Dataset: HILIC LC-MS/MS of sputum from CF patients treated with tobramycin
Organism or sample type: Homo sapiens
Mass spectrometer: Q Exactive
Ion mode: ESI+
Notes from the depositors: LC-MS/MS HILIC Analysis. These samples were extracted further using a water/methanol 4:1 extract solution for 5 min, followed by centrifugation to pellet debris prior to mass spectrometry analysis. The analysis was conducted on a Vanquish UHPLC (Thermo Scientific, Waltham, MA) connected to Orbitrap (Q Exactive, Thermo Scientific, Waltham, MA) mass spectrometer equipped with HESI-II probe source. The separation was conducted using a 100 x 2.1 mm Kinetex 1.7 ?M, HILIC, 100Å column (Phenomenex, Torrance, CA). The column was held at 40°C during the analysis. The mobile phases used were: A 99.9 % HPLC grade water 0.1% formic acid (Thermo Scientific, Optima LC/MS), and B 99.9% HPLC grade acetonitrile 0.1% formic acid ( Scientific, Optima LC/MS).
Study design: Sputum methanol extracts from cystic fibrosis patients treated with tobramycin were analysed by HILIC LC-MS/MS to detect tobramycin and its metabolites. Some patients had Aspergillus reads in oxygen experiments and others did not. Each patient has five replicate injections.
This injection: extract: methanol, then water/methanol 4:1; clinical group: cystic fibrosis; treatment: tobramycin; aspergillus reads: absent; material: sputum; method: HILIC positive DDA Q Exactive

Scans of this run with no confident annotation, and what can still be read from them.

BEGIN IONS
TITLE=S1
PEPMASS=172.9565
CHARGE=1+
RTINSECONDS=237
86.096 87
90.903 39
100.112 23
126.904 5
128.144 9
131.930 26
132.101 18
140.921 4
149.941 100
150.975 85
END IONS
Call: Likely inorganic or metal-containing ion. (p = 0.80)

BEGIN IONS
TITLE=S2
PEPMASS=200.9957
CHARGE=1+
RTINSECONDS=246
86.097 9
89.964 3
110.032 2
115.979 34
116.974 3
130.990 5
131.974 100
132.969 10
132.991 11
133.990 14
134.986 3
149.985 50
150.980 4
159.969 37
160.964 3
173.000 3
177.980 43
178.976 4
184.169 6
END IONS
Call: Likely inorganic or metal-containing ion. (p = 0.80)

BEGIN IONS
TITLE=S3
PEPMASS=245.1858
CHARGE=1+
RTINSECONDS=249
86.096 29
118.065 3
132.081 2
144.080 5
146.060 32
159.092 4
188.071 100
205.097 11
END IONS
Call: Composition C12H25N2O3+; not identified further. This scan alone may not settle the call. Some main peaks are unassigned, so the spectrum may be mixed.

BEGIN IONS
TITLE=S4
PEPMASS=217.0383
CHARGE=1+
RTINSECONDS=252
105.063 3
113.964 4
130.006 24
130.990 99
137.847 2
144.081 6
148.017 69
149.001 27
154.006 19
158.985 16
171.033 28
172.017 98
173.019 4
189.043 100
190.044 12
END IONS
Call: Neutral losses: CO to 189.043, CH3NO to 172.017, CH2O2 to 171.033.

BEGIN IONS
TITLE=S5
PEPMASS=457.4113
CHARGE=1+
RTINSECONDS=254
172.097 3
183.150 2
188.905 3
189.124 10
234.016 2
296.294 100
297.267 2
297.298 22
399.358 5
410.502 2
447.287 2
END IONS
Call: Formula candidates: C25H53N4O3+, score 0.30.

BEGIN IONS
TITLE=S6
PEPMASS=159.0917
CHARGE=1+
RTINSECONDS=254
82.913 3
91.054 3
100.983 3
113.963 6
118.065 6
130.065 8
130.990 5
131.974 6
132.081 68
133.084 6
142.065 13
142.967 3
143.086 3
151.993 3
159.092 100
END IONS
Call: C10H11N2+; most likely C10H10N2 as [M+H]+. No structure assigned. (p = 0.77).
Ranked candidates for C10H10N2 [M+H]+: 1,2,3,4-tetrahydropyrrolo[2,3-b]indole, c1ccc2c3c([nH]c2c1)NCC3 0.14 | something else 0.86

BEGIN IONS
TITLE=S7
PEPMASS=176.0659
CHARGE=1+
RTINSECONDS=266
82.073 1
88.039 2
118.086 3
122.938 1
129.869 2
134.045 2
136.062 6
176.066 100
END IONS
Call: Fragments with one fitting formula: 88.039 C3H6NO2+.

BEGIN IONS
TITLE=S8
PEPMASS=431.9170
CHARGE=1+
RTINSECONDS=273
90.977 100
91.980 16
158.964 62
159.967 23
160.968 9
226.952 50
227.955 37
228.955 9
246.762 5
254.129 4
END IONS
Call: Likely inorganic or metal-containing ion. (p = 0.80)

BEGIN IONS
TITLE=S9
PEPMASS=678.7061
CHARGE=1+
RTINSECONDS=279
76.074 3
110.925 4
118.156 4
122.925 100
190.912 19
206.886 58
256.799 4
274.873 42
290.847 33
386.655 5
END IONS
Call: Likely inorganic or metal-containing ion. (p = 0.80)

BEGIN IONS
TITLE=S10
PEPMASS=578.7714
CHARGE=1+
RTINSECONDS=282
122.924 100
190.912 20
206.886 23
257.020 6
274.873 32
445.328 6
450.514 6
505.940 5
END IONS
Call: Likely inorganic or metal-containing ion. (p = 0.80)

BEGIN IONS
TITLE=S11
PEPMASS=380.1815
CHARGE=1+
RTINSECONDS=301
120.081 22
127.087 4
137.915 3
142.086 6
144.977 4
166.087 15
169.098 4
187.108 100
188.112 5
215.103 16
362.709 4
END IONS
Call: [M+H]+ of C18H25N3O6; probably Asp-Val-Phe, CC(C)C(NC(=O)C(N)CC(=O)O)C(=O)NC(Cc1ccccc1)C(=O)O or a near isomer. Likely class: Polypeptides. (p = 0.71).
Ranked candidates for C18H25N3O6 [M+H]+: Asp-Val-Phe, CC(C)C(NC(=O)C(N)CC(=O)O)C(=O)NC(Cc1ccccc1)C(=O)O 0.71 | something else 0.29

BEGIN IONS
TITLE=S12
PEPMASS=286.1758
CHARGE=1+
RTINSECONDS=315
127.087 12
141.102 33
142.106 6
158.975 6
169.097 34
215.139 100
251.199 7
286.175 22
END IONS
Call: [M+H]+ of C13H23N3O4; a weak lead is Ala-Pro-Val, CC(N)C(=O)N1CCCC1C(=O)NC(C(=O)O)C(C)C or something close to it. Likely class: Carboxylic acids and derivatives. (p = 0.65).
Ranked candidates for C13H23N3O4 [M+H]+: Ala-Pro-Val, CC(N)C(=O)N1CCCC1C(=O)NC(C(=O)O)C(C)C 0.65 | something else 0.35

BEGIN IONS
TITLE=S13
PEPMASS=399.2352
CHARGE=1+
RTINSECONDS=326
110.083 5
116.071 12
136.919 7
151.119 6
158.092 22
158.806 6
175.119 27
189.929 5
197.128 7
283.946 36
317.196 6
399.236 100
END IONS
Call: Tentative composition C17H31N6O5+. (p = 0.55)

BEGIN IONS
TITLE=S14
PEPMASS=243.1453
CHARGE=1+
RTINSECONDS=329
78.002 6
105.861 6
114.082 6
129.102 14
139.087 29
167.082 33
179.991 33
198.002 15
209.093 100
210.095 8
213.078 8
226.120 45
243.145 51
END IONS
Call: Neutral losses: NH3 to 226.120. Fragments with one fitting formula: 167.082 C8H11N2O2+, 139.087 C7H11N2O+.

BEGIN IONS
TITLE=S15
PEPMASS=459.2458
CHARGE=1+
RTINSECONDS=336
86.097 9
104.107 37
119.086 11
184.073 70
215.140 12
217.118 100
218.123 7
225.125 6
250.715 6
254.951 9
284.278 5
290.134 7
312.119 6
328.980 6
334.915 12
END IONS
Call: Tentative composition C18H40N2O9P+. Another ion of the same compound would help confirm this. (p = 0.67)

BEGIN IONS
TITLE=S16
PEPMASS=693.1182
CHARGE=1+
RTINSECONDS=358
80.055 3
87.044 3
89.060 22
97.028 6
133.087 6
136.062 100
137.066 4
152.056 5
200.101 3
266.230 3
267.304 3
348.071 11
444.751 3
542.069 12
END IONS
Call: C20H27N10O14P2+; most likely C20H26N10O14P2 as [M+H]+. No structure assigned. Likely class: Purine nucleotides. (p = 0.92).
Ranked candidates for C20H26N10O14P2 [M+H]+: Nc1nc2c(ncn2C2OC(COP(=O)(O)O)C(OP(=O)(O)OCC3OC(n4cnc5c(N)ncnc54)C(O)C3O)C2O)c(=O)[nH]1 0.08 | Nc1nc2c(ncn2C2OC(COP(=O)(O)OC3C(CO)OC(n4cnc5c(N)ncnc54)C3O)C(OP(=O)(O)O)C2O)c(=O)[nH]1 0.04 | Nc1nc2c(ncn2C2OC(COP(=O)(O)OC3C(COP(=O)(O)O)OC(n4cnc5c(N)ncnc54)C3O)C(O)C2O)c(=O)[nH]1 0.04 | something else 0.84

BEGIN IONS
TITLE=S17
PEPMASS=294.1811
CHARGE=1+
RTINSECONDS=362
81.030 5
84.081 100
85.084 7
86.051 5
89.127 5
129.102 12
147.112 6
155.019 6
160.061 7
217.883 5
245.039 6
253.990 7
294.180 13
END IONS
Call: [M+H]+ of C15H23N3O3; a weak lead is Lysylphenylalanine, NCCCCC(N)C(=O)NC(Cc1ccccc1)C(=O)O or something close to it. Likely class: Carboxylic acids and derivatives. This scan alone may not settle the call. (p = 0.53).
Ranked candidates for C15H23N3O3 [M+H]+: Lysylphenylalanine, NCCCCC(N)C(=O)NC(Cc1ccccc1)C(=O)O 0.53 | phenylalanyllysine, NCCCCC(NC(=O)C(N)Cc1ccccc1)C(=O)O 0.05 | something else 0.42

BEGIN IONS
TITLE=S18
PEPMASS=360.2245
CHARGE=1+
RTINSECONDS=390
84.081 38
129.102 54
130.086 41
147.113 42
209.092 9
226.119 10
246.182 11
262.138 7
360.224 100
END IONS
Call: [M+H]+ of C15H29N5O5; a weak lead is Asn-Val-Lys, CC(C)C(NC(=O)C(N)CC(N)=O)C(=O)NC(CCCCN)C(=O)O or something close to it. Likely class: Polypeptides. (p = 0.52).
Ranked candidates for C15H29N5O5 [M+H]+: Asn-Val-Lys, CC(C)C(NC(=O)C(N)CC(N)=O)C(=O)NC(CCCCN)C(=O)O 0.41 | valylasparagyllysine, CC(C)C(N)C(=O)NC(CC(N)=O)C(=O)NC(CCCCN)C(=O)O 0.03 | something else 0.56

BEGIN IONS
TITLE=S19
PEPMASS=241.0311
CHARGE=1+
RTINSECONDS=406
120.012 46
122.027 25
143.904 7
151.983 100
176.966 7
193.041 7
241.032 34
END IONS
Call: Likely Cystine, NC(CSSCC(N)C(=O)O)C(=O)O (C6H12N2O4S2, [M+H]+). Likely class: Carboxylic acids and derivatives. (p = 0.87).
Ranked candidates for C6H12N2O4S2 [M+H]+: Cystine, NC(CSSCC(N)C(=O)O)C(=O)O 0.87 | something else 0.13

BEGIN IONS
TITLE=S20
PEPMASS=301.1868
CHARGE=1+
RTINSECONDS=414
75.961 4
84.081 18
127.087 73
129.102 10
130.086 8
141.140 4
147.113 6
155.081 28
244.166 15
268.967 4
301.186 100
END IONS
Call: [M+H]+ of C13H24N4O4; a weak lead is glycylprolyllysine, NCCCCC(NC(=O)C1CCCN1C(=O)CN)C(=O)O or something close to it. Likely class: Polypeptides. (p = 0.51).
Ranked candidates for C13H24N4O4 [M+H]+: glycylprolyllysine, NCCCCC(NC(=O)C1CCCN1C(=O)CN)C(=O)O 0.51 | something else 0.49

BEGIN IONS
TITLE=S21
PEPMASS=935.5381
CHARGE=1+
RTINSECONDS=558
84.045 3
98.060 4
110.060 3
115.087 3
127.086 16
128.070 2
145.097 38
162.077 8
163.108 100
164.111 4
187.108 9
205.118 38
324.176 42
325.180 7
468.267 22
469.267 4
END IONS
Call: Fragments with one fitting formula: 163.108 C6H15N2O3+, 145.097 C6H13N2O2+, 127.086 C6H11N2O+.

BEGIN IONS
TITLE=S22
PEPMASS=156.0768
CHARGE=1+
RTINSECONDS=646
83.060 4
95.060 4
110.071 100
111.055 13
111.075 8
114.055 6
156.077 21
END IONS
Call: [M+H]+ of C6H9N3O2; best candidate, uncertain: histidine, NC(Cc1c[nH]cn1)C(=O)O. Likely class: Carboxylic acids and derivatives. (p = 0.56).
Ranked candidates for C6H9N3O2 [M+H]+: histidine, NC(Cc1c[nH]cn1)C(=O)O 0.56 | something else 0.44
